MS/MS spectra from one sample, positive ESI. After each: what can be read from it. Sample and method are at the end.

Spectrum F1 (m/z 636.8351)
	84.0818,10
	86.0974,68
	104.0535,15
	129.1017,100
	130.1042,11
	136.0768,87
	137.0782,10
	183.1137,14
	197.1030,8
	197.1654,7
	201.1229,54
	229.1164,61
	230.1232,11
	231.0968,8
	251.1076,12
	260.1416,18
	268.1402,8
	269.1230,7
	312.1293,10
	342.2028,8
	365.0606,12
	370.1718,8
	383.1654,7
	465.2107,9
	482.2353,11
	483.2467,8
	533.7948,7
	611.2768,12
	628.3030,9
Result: Small ions: 136.0768 C8H10NO+, 86.0974 C5H12N+, 84.0818 C5H10N+. Possible markers: 136.0768 (tyrosine immonium), 86.0974 (leucine or isoleucine immonium). Retention 5.1 min.

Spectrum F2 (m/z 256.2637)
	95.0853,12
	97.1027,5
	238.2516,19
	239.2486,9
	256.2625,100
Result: C16H34NO+; most likely C16H33NO as [M+H]+. No structure assigned. Retention 6.8 min.
Peak assignments: m/z 95.0853 C7H11+ | m/z 238.2516 C16H32N+ | m/z 256.2625 C16H34NO+ (precursor)

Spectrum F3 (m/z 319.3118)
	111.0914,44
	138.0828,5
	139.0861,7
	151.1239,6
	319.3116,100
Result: Ion formula probably C21H39N2+. Retention 8.8 min.
Peak assignments: m/z 111.0914 C6H11N2+ | m/z 151.1239 C9H15N2+ | m/z 319.3116 C21H39N2+ (precursor)

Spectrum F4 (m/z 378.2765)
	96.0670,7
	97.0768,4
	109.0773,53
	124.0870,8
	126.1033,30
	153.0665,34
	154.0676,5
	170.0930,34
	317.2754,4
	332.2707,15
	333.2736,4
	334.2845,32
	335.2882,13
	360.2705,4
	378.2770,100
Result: C21H36N3O3+; most likely C21H35N3O3 as [M+H]+. No structure assigned. Class: Carboxylic acids and derivatives. Retention 5.8 min.
Peak assignments: m/z 97.0768 C5H9N2+ | m/z 124.0870 C6H10N3+ | m/z 126.1033 C6H12N3+ | m/z 153.0665 C7H9N2O2+ | m/z 170.0930 C7H12N3O2+ | m/z 332.2707 C20H34N3O+ | m/z 334.2845 C20H36N3O+ | m/z 378.2770 C21H36N3O3+ (precursor)

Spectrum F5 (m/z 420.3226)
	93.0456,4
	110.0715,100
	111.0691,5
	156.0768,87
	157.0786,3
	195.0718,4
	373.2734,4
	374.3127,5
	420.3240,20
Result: A weak lead: FA 18:1 amide of histidine, C24H41N3O3, [M+H]+. Retention 6.9 min.
Peak assignments: m/z 110.0715 C5H8N3+ | m/z 156.0768 C6H10N3O2+ | m/z 420.3240 C24H42N3O3+ (precursor)

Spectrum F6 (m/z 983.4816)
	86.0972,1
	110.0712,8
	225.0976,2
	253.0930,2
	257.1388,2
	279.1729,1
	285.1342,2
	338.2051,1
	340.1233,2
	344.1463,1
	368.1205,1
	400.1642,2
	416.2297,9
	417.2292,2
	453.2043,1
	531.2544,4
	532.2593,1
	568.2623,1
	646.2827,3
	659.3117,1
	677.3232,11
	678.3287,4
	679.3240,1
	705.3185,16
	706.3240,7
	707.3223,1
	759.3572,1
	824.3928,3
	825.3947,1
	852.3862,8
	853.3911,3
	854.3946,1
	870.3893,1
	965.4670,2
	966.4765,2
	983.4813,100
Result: Mass differences fit H2O to 965.4670. Small ions: 86.0972 C5H12N+. Retention 4.6 min.

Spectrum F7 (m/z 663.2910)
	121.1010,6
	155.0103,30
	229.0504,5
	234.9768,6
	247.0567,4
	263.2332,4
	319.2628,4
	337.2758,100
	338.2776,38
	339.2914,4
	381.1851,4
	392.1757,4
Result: Ranked ion formulas (unconfirmed): C33H49ClNaO10+, score 0.10. Small ions: 121.1010 C9H13+. Retention 6.4 min.

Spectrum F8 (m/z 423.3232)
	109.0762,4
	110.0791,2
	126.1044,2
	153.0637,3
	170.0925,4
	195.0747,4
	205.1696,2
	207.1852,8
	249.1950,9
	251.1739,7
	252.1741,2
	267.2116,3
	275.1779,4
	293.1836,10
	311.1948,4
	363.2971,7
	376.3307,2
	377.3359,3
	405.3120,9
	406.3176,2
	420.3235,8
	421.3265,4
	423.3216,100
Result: Mass differences fit H2O to 405.3120. Small ions: 109.0762 C6H9N2+. Retention 6.7 min.

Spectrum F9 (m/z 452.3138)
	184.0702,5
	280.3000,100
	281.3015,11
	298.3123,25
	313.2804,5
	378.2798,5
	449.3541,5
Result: Likely the lipid LPE O-17:1 (C22H46NO6P, [M+H]+). Retention 7.4 min.
Peak assignments: m/z 280.3000 C19H38N+ | m/z 298.3123 C19H40NO+ | m/z 378.2798 C19H41NO4P+

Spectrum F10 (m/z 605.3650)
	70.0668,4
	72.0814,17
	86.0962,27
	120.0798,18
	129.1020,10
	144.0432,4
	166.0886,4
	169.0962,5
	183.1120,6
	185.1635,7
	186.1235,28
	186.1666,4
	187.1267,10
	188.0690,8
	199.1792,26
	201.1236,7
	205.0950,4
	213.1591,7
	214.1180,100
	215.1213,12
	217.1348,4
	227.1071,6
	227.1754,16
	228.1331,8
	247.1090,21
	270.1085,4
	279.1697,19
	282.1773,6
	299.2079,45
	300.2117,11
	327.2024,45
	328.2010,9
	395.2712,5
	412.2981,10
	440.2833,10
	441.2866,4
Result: Small ions: 86.0962 C5H12N+, 72.0814 C4H10N+. Possible markers: 86.0962 (leucine or isoleucine immonium). Retention 4.5 min.

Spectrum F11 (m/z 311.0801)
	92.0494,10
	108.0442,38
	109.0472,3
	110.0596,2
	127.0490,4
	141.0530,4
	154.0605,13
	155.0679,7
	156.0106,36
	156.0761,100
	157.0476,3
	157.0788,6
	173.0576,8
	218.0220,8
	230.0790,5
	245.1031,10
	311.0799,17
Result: [M+H]+ of C12H14N4O4S, probably Sulfadimethoxine, COc1cc(NS(=O)(=O)c2ccc(N)cc2)nc(OC)n1. Class: Benzene and substituted derivatives. Retention 4.3 min.
Candidates for C12H14N4O4S [M+H]+, with the chance of each: 0.79 Sulfadimethoxine, COc1cc(NS(=O)(=O)c2ccc(N)cc2)nc(OC)n1 | 0.09 sulphamoprine, COc1cc(OC)nc(NS(=O)(=O)c2ccc(N)cc2)n1 | 0.05 Sulfadoxine, COc1ncnc(NS(=O)(=O)c2ccc(N)cc2)c1OC | 0.07 something else
Peak assignments: m/z 92.0494 C6H6N+ (piece *c1ccc(N)cc1) | m/z 108.0442 C6H6NO+ | m/z 154.0605 C6H8N3O2+ (piece *Nc1cc(OC)nc(OC)n1) | m/z 156.0761 C6H10N3O2+ (piece *Nc1cc(OC)nc(OC)n1) | m/z 218.0220 C6H8N3O4S+ (piece *S(=O)(=O)Nc1cc(OC)nc(OC)n1) | m/z 245.1031 C12H13N4O2+ | m/z 311.0799 C12H15N4O4S+ (precursor)

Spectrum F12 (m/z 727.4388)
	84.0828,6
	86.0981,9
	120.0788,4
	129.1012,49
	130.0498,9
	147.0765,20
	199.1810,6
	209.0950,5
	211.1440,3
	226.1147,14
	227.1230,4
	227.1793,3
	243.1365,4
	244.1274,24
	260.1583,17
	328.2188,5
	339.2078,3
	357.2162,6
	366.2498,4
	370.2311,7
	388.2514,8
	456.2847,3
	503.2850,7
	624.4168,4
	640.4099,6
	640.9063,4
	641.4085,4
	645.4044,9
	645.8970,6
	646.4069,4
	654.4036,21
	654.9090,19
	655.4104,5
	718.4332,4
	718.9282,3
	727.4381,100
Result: Small ions: 147.0765 C5H11N2O3+, 130.0498 C5H8NO3+. Retention 4.4 min.

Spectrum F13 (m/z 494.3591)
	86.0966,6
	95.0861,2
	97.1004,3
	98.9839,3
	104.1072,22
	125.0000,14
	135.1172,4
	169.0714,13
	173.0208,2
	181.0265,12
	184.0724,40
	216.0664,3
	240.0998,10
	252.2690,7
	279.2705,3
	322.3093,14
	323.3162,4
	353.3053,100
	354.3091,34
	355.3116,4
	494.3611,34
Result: A weak lead: LPC O-17:1, C25H52NO6P, [M+H]+. Retention 7.5 min.
Peak assignments: m/z 86.0966 C5H12N+ | m/z 104.1072 C5H14NO+ | m/z 125.0000 C2H6O4P+ | m/z 181.0265 C5H10O5P+ | m/z 184.0724 C5H15NO4P+ | m/z 240.0998 C8H19NO5P+ | m/z 252.2690 C17H34N+ | m/z 322.3093 C21H40NO+ | m/z 353.3053 C22H41O3+ | m/z 494.3611 C25H53NO6P+ (precursor)

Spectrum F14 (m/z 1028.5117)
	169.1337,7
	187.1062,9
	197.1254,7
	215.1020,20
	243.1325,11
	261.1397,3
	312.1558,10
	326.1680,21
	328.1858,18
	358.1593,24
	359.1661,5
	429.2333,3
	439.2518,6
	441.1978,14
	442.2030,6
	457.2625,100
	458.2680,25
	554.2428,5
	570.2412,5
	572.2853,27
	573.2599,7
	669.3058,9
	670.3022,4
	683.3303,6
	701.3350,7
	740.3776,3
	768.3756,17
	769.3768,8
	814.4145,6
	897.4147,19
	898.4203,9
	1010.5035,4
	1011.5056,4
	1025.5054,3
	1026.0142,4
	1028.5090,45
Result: Ion formula probably C45H74N9O18+. Retention 4.3 min.
Peak assignments: m/z 169.1337 C9H17N2O+ | m/z 215.1020 C9H15N2O4+ | m/z 897.4147 C40H61N6O17+ | m/z 1028.5090 C45H74N9O18+ (precursor)

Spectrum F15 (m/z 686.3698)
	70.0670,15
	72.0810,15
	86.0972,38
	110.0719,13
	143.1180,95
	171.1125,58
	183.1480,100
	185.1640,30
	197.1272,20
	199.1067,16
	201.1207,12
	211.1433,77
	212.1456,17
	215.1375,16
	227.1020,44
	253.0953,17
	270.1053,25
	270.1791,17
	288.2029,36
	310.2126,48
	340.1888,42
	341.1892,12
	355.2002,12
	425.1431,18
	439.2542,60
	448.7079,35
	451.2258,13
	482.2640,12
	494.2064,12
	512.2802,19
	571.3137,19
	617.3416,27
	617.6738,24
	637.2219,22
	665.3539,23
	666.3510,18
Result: Small ions: 86.0972 C5H12N+, 72.0810 C4H10N+. Possible markers: 86.0972 (leucine or isoleucine immonium). Retention 4.3 min.

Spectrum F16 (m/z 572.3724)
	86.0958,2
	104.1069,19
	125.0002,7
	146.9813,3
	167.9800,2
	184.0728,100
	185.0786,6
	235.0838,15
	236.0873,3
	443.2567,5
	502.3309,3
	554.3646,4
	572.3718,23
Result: A weak lead: LPC 22:4, C30H54NO7P, [M+H]+. Retention 7.3 min.
Peak assignments: m/z 104.1069 C5H14NO+ | m/z 125.0002 C2H6O4P+ | m/z 184.0728 C5H15NO4P+ | m/z 235.0838 C12H13NO4+• | m/z 443.2567 C23H40O6P+ | m/z 572.3718 C30H55NO7P+ (precursor)

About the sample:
Source given for the study: food metagenome
MS platform: maXis
Sample metadata: extract: ethanol-water (19:1); method: C18 RP-UHPLC, positive ESI, maXis Impact; material: ground meat; strain: conventional ground beef
Study: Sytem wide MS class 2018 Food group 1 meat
